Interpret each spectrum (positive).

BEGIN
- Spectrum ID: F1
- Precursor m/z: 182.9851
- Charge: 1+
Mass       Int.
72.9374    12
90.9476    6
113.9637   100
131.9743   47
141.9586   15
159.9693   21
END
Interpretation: Reads as inorganic or metal-containing ion. tR 318 s.

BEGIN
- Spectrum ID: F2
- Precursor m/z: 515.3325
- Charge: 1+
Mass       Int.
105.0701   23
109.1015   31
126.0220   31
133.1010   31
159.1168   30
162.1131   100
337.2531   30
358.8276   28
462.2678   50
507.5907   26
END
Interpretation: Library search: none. No confident formula. Small ions: 162.1131 C7H16NO3+, 159.1168 C12H15+, 133.1010 C10H13+, 109.1015 C8H13+, 105.0701 C8H9+. tR 319 s.

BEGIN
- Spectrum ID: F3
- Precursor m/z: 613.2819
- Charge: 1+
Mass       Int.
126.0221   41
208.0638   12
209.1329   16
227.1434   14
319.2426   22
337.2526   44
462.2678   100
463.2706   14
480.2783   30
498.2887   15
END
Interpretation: Tentatively 3-Sulfocholyltaurine, CC(CCC(=O)NCCS(=O)(=O)O)C1CCC2C3C(O)CC4CC(OS(=O)(=O)O)CCC4(C)C3CC(O)C12C or a related isomer (C26H45NO10S2, [M+NH4]+). Likely class: Steroids and steroid derivatives. tR 323 s.
Chance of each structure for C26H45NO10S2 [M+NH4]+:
- 3-Sulfocholyltaurine, CC(CCC(=O)NCCS(=O)(=O)O)C1CCC2C3C(O)CC4CC(OS(=O)(=O)O)CCC4(C)C3CC(O)C12C, p=28%
- CC(CCC(=O)NCCS(=O)(=O)O)C1CCC2C3C(OS(=O)(=O)O)CC4CC(O)CCC4(C)C3CC(O)C12C, p=14%
- CC(CCC(=O)NCCS(=O)(=O)O)C1CCC2C3C(O)CC4CC(O)CCC4(C)C3CC(OS(=O)(=O)O)C12C (in silico), p=3%
- something else, p=55%
Peak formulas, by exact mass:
- 126.0221: C2H8NO3S+
- 208.0638: C7H14NO4S+
- 227.1434: C16H19O+
- 462.2678: C22H40NO9+
- 480.2783: C22H42NO10+

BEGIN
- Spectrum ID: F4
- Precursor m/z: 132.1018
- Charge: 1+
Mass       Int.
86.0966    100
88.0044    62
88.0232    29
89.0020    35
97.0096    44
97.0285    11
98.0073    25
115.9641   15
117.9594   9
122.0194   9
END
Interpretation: Tentatively Leucine, CC(C)CC(N)C(=O)O or a related isomer (C6H13NO2, [M+H]+). Some main peaks are unassigned, so the spectrum may be mixed. tR 324 s.

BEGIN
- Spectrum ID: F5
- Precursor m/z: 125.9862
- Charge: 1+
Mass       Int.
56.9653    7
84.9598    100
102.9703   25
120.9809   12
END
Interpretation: Reads as calcium adduct ion (CaC3H4NO2+). tR 325 s.

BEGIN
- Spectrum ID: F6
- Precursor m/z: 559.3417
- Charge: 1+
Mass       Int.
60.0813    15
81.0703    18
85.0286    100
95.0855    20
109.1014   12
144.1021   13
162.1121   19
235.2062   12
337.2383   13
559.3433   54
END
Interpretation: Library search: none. Formula candidates: C28H51N2O7S+ (92% of fragment height). Small ions: 144.1021 C7H14NO2+, 109.1014 C8H13+, 95.0855 C7H11+, 85.0286 C4H5O2+, 81.0703 C6H9+, 60.0813 C3H10N+. Commonly read as 85.0286 (the acylcarnitine marker), though other structures fit. tR 325 s.

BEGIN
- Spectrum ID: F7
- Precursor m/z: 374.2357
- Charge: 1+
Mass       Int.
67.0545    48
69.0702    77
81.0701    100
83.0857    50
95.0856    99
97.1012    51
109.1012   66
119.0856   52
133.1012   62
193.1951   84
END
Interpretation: Likely formula C19H35NO4S ([M+H]+, ion C19H36NO4S+). tR 326 s.
Chance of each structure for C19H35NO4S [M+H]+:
- CCCCCCC=CCCCCCC(CC(=O)O)SCC(N)C(=O)O (in silico), p=10%
- something else, p=90%
Peak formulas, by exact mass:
- 67.0545: C5H7+
- 69.0702: C5H9+
- 81.0701: C6H9+
- 83.0857: C6H11+
- 95.0856: C7H11+
- 97.1012: C7H13+
- 109.1012: C8H13+
- 119.0856: C9H11+
- 133.1012: C10H13+
- 193.1951: C14H25+

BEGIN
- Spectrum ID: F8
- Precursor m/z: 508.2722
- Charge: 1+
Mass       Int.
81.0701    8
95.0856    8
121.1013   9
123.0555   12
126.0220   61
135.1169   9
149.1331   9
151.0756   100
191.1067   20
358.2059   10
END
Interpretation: Likely formula C27H41NO6S ([M+H]+, ion C27H42NO6S+). Likely class: Prenol lipids. tR 327 s.
Chance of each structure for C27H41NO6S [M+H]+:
- CC(=CCCC1(C)CCc2cc(O)c(C)c(C)c2O1)CCC=C(C)CCC(=O)NCCS(=O)(=O)O (in silico), p=21%
- something else, p=79%
Peak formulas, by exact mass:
- 81.0701: C6H9+
- 95.0856: C7H11+
- 121.1013: C9H13+
- 126.0220: C2H8NO3S+
- 135.1169: C10H15+
- 149.1331: C11H17+
- 151.0756: C9H11O2+
- 191.1067: C12H15O2+
- 358.2059: C18H32NO4S+

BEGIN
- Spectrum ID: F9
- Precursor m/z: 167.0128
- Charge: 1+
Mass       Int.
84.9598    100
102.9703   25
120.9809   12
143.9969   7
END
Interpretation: Reads as inorganic or metal-containing ion. tR 327 s.

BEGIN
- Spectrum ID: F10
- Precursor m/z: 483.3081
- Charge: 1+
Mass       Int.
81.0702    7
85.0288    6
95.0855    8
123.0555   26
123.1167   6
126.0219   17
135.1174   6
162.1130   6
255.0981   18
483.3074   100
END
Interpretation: Likely formula C28H44O5 ([M+Na]+, ion C28H44NaO5+). Likely class: Prenol lipids. This scan alone may not settle the call. tR 329 s.
Peak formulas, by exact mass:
- 81.0702: C6H9+
- 85.0288: C4H5O2+
- 95.0855: C7H11+
- 123.1167: C9H15+
- 135.1174: C10H15+
- 255.0981: C14H16NaO3+
- 483.3074: precursor

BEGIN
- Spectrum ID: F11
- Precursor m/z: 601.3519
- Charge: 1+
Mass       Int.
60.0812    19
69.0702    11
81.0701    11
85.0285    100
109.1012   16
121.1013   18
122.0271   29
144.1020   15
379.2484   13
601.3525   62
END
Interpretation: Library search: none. No confident formula. Small ions: 121.1013 C9H13+, 109.1012 C8H13+, 85.0285 C4H5O2+, 81.0701 C6H9+, 69.0702 C5H9+, 60.0812 C3H10N+. Commonly read as 85.0285 (the acylcarnitine marker), though other structures fit. tR 329 s.

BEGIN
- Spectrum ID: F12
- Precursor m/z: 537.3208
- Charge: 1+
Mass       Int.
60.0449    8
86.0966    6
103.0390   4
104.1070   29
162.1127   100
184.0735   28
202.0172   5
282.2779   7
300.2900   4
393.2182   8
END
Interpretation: Best ion formula, uncertain: C25H49N2O8S+. This spectrum alone may not be enough to confirm it. tR 330 s.
Chance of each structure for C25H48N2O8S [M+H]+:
- C[N+](C)(C)CC(CC(=O)[O-])OC(=O)CCCCCCCCCCCCCCC(=O)NCCS(=O)(=O)O (in silico), p=10%
- something else, p=90%
Peak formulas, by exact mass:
- 60.0449: C2H6NO+
- 86.0966: C5H12N+
- 103.0390: C4H7O3+
- 104.1070: C5H14NO+
- 162.1127: C7H16NO3+
- 184.0735: C9H12O4+•
- 202.0172: C7H8NO4S+
- 282.2779: C18H36NO+
- 300.2900: C18H38NO2+

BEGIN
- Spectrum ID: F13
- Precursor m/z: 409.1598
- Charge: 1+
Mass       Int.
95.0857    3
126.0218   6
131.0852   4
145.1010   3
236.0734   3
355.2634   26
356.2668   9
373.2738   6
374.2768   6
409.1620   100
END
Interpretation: Best ion formula, uncertain: C22H26NaO6+. Another ion of the same compound would help confirm this. tR 331 s.

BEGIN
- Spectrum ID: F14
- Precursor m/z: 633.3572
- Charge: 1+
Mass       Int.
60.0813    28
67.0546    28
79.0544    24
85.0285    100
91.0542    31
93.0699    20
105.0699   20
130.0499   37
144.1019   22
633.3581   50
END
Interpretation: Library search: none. Formula candidates: C34H53N2O7S+ (100% of fragment height). Small ions: 130.0499 C5H8NO3+, 105.0699 C8H9+, 93.0699 C7H9+, 91.0542 C7H7+, 85.0285 C4H5O2+, 79.0544 C6H7+, 67.0546 C5H7+, 60.0813 C3H10N+. Commonly read as 91.0542 (benzyl or tropylium), 85.0285 (the acylcarnitine marker), though other structures fit. tR 333 s.

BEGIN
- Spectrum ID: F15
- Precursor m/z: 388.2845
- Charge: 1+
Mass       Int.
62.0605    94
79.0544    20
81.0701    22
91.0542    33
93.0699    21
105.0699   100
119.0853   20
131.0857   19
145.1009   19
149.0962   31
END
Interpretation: Tentatively the lipid NAE 22:6;O (C24H37NO3, [M+H]+). tR 333 s.
Peak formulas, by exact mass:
- 62.0605: C2H8NO+
- 79.0544: C6H7+
- 81.0701: C6H9+
- 91.0542: C7H7+
- 93.0699: C7H9+
- 105.0699: C8H9+
- 119.0853: C9H11+
- 131.0857: C10H11+
- 145.1009: C11H13+
- 149.0962: C10H13O+

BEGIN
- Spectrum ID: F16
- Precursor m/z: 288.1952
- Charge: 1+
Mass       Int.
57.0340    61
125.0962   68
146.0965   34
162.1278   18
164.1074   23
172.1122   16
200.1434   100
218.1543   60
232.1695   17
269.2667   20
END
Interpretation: Best ion formula, uncertain: C18H26NO2+. This scan alone may not settle the call. tR 333 s.
Peak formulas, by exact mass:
- 57.0340: C3H5O+
- 125.0962: C8H13O+
- 146.0965: C10H12N+
- 162.1278: C11H16N+
- 164.1074: C10H14NO+
- 172.1122: C12H14N+
- 200.1434: C14H18N+ loss of C4H8O2
- 218.1543: C14H20NO+ loss of C4H6O
- 232.1695: C15H22NO+ loss of C3H4O

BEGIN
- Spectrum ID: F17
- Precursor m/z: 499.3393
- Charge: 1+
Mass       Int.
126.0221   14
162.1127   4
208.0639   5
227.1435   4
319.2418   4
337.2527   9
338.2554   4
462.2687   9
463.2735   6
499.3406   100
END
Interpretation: Best ion formula, uncertain: C29H48NaO5+. tR 333 s.

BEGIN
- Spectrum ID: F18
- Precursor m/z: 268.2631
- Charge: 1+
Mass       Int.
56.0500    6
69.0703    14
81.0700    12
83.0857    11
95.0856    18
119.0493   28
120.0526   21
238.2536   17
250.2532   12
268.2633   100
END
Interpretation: Ion formula C17H34NO+; adduct and structure open. tR 334 s.
Peak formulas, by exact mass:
- 56.0500: C3H6N+
- 69.0703: C5H9+
- 81.0700: C6H9+
- 83.0857: C6H11+
- 95.0856: C7H11+
- 238.2536: C16H32N+ loss of CH2O
- 250.2532: C17H32N+ loss of H2O
- 268.2633: precursor

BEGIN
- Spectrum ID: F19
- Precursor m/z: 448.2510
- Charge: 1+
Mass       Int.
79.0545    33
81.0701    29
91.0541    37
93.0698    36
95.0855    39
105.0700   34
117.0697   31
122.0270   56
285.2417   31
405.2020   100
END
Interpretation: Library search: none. No confident formula. Small ions: 117.0697 C9H9+, 105.0700 C8H9+, 95.0855 C7H11+, 93.0698 C7H9+, 91.0541 C7H7+, 81.0701 C6H9+, 79.0545 C6H7+. Commonly read as 91.0541 (benzyl or tropylium), though other structures fit. tR 334 s.

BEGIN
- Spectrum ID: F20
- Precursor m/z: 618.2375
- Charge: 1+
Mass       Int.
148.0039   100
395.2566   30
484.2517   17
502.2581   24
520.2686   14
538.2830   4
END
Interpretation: Tentatively 3-Sulfocholyltaurine, CC(CCC(=O)NCCS(=O)(=O)O)C1CCC2C3C(O)CC4CC(OS(=O)(=O)O)CCC4(C)C3CC(O)C12C or a related isomer (C26H45NO10S2, [M+Na]+). Likely class: Steroids and steroid derivatives. tR 335 s.
Chance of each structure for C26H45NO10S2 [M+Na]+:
- 3-Sulfocholyltaurine, CC(CCC(=O)NCCS(=O)(=O)O)C1CCC2C3C(O)CC4CC(OS(=O)(=O)O)CCC4(C)C3CC(O)C12C, p=14%
- CC(CCC(=O)NCCS(=O)(=O)O)C1CCC2C3C(OS(=O)(=O)O)CC4CC(O)CCC4(C)C3CC(O)C12C, p=9%
- CC(CCC(=O)NCCS(=O)(=O)O)C1CCC2C3C(OS(=O)(=O)O)C(O)C4CC(O)CCC4(C)C3CCC12C, p=7%
- something else, p=70%
Peak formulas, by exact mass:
- 538.2830: C26H45NNaO7S+ loss of SO3

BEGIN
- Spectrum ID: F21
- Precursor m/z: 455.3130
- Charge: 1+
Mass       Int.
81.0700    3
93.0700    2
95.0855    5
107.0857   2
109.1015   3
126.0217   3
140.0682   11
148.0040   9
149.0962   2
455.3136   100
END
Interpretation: Best ion formula, uncertain: C29H43O4+. This scan alone may not settle the call. tR 335 s.
Peak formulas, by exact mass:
- 81.0700: C6H9+
- 93.0700: C7H9+
- 95.0855: C7H11+
- 107.0857: C8H11+
- 109.1015: C8H13+
- 149.0962: C10H13O+
- 455.3136: precursor

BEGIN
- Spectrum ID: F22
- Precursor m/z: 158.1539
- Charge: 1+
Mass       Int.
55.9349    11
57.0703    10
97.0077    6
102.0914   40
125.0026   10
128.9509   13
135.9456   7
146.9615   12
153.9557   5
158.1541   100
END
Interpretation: Likely formula C9H19NO ([M+H]+, ion C9H20NO+). tR 336 s.

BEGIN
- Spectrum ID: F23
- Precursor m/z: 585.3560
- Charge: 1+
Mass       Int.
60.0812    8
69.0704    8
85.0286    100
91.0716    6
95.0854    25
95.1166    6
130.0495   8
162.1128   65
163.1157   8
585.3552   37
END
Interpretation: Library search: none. Formula candidates: C30H53N2O7S+ (82% of fragment height). If C30H53N2O7S+: main product ions: 162.1128 C7H16NO3+, 130.0495 C5H8NO3+, 95.0854 C7H11+, 85.0286 C4H5O2+, 69.0704 C5H9+, 60.0812 C3H10N+. tR 336 s.

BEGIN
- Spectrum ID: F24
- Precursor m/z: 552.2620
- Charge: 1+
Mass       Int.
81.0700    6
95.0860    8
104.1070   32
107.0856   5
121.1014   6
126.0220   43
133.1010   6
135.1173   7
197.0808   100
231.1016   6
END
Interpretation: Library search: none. Formula candidates: C28H42NO8S+ (89% of fragment height). If C28H42NO8S+: assigned ions: 231.1016 C14H15O3+, 197.0808 C10H13O4+, 135.1173 C10H15+, 133.1010 C10H13+, 126.0220 C2H8NO3S+, 121.1014 C9H13+, 107.0856 C8H11+, 104.1070 C5H14NO+, 95.0860 C7H11+, 81.0700 C6H9+. tR 337 s.

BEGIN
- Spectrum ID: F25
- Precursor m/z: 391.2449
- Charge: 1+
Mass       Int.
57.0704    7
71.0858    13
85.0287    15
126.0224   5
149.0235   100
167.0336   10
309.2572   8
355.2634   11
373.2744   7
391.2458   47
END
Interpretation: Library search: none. Formula candidates: C21H36NaO5+ (76% of fragment height). Small ions: 85.0287 C4H5O2+, 71.0858 C5H11+, 57.0704 C4H9+. tR 338 s.

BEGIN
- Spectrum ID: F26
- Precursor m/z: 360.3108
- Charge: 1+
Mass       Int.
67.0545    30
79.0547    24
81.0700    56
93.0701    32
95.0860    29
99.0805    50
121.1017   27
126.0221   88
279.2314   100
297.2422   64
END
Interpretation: Likely formula C20H38O4 ([M+NH4]+, ion C20H42NO4+). Likely class: Fatty Acyls. tR 338 s.
Peak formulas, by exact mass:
- 67.0545: C5H7+
- 79.0547: C6H7+
- 81.0700: C6H9+
- 93.0701: C7H9+
- 95.0860: C7H11+
- 99.0805: C6H11O+
- 121.1017: C9H13+
- 279.2314: C18H31O2+ loss of C2H11NO2
- 297.2422: C18H33O3+ loss of C2H9NO

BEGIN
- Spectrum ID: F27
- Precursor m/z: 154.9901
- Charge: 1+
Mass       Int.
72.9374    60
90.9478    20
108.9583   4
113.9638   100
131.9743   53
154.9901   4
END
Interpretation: Reads as inorganic or metal-containing ion. tR 338 s.

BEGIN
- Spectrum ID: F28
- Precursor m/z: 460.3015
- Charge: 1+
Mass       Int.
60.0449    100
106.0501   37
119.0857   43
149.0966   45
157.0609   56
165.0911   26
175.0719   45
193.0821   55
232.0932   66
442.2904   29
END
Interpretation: Tentatively CCCCCCCCCCCCCC(=O)NCC(=O)NC(CO)C(=O)NC(CO)C(=O)O or a related isomer (C22H41N3O7, [M+H]+). Likely class: Polypeptides. tR 341 s.
Chance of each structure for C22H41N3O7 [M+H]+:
- CCCCCCCCCCCCCC(=O)NCC(=O)NC(CO)C(=O)NC(CO)C(=O)O, p=60%
- something else, p=40%
Peak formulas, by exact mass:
- 60.0449: C2H6NO+
- 106.0501: C3H8NO3+
- 119.0857: C9H11+
- 149.0966: C10H13O+
- 157.0609: C6H9N2O3+
- 165.0911: C10H13O2+
- 175.0719: C6H11N2O4+
- 193.0821: C6H13N2O5+
- 232.0932: C8H14N3O5+
- 442.2904: C22H40N3O6+ loss of H2O

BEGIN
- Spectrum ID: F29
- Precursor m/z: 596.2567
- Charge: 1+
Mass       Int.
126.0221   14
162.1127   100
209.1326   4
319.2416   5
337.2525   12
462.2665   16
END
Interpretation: Likely formula C26H45NO10S2 ([M+H]+, ion C26H46NO10S2+). Likely class: Steroids and steroid derivatives. tR 341 s.
Chance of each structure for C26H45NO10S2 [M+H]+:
- 3-Sulfocholyltaurine, CC(CCC(=O)NCCS(=O)(=O)O)C1CCC2C3C(O)CC4CC(OS(=O)(=O)O)CCC4(C)C3CC(O)C12C, p=27%
- CC(CCC(=O)NCCS(=O)(=O)O)C1CCC2C3C(OS(=O)(=O)O)CC4CC(O)CCC4(C)C3CC(O)C12C, p=3%
- something else, p=70%
Peak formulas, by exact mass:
- 126.0221: C2H8NO3S+
- 162.1127: C7H16NO3+
- 209.1326: C16H17+
- 319.2416: C24H31+
- 337.2525: C24H33O+

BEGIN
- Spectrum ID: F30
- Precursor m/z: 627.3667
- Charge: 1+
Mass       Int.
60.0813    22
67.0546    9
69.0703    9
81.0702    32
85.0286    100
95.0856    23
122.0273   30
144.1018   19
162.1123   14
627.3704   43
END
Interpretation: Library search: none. No confident formula. Small ions: 95.0856 C7H11+, 85.0286 C4H5O2+, 81.0702 C6H9+, 69.0703 C5H9+, 67.0546 C5H7+, 60.0813 C3H10N+. Commonly read as 85.0286 (the acylcarnitine marker), though other structures fit. tR 341 s.

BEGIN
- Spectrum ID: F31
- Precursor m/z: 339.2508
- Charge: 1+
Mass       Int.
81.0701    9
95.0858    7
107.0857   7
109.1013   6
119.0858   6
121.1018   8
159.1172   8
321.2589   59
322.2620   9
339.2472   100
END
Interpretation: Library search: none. No confident formula. Small ions: 121.1018 C9H13+, 119.0858 C9H11+, 109.1013 C8H13+, 107.0857 C8H11+, 95.0858 C7H11+, 81.0701 C6H9+. tR 342 s.

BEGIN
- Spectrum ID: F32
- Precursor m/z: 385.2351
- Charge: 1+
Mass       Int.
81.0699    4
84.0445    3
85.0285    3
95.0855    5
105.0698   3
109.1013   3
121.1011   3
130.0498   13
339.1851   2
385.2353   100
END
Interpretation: Ion formula C22H34NaO4+; adduct and structure open. Another ion of the same compound would help confirm this. tR 343 s.
Peak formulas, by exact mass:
- 81.0699: C6H9+
- 85.0285: C4H5O2+
- 95.0855: C7H11+
- 105.0698: C8H9+
- 109.1013: C8H13+
- 121.1011: C9H13+
- 385.2353: precursor

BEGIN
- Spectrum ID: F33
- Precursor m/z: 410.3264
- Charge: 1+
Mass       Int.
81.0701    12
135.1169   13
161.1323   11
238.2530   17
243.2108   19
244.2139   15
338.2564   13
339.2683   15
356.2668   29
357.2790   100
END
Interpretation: Likely Deoxycholic acid, CC(CCC(=O)O)C1CCC2C3CCC4CC(O)CCC4(C)C3CC(O)C12C or a close isomer (C24H40O4, [M+NH4]+). Likely class: Steroids and steroid derivatives. tR 345 s.
Chance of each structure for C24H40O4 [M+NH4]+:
- Deoxycholic acid, CC(CCC(=O)O)C1CCC2C3CCC4CC(O)CCC4(C)C3CC(O)C12C, p=40%
- Hyodeoxycholic acid, CC(CCC(=O)O)C1CCC2C3CC(O)C4CC(O)CCC4(C)C3CCC12C, p=8%
- ChenoDeoxyCholic acid, CC(CCC(=O)O)C1CCC2C3C(O)CC4CC(O)CCC4(C)C3CCC12C, p=8%
- CC(CCC(=O)O)C1CCC2C3CCC4CC(O)CCC4(C)C3C(O)CC12C, p=4%
- 11beta,12beta-Dihydroxy-5beta-cholan-24-oic Acid, CC(CCC(=O)O)C1CCC2C3CCC4CCCCC4(C)C3C(O)C(O)C12C, p=4%
- something else, p=36%
Peak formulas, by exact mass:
- 81.0701: C6H9+
- 135.1169: C10H15+
- 161.1323: C12H17+
- 238.2530: C16H32N+
- 339.2683: C24H35O+ loss of H9NO3
- 357.2790: C24H37O2+ loss of 2 H2O + NH3

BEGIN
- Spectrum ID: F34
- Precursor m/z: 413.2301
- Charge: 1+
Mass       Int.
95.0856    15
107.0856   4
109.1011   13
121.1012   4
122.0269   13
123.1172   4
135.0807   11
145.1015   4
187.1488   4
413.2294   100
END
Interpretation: Best ion formula, uncertain: C23H34NaO5+. tR 345 s.
Peak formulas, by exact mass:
- 95.0856: C7H11+
- 107.0856: C8H11+
- 109.1011: C8H13+
- 121.1012: C9H13+
- 123.1172: C9H15+
- 135.0807: C9H11O+
- 145.1015: C11H13+
- 187.1488: C14H19+
- 413.2294: precursor
